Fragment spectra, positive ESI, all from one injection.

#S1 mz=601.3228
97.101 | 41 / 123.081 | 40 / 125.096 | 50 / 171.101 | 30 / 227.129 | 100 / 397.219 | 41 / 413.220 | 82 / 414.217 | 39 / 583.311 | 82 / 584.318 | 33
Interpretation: Ion formula probably C30H49O12+. A better scan would help confirm this. Elutes at 4.4 min.

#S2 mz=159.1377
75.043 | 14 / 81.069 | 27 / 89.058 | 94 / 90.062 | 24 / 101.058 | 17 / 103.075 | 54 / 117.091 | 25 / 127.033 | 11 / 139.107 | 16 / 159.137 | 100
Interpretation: C9H19O2+; most likely C9H18O2 as [M+H]+. No structure assigned. Elutes at 4.4 min.

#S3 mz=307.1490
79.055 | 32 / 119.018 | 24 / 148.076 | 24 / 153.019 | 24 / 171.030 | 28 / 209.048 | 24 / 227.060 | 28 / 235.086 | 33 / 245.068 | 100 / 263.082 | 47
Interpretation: Unassigned. Elutes at 4.4 min.

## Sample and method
Organism or sample type: Homo sapiens
Acquired on: maXis
Preparation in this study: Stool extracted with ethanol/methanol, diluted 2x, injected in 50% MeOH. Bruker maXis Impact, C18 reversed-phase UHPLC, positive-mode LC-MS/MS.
Material: stool
Clinical group: vaginal birth
Treatment: antibiotic use within <6 months
Extract: 90% EtOH
Study: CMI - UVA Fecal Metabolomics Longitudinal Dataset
Tags: CMI, GNPS, Fecal, Metabolomics
MassIVE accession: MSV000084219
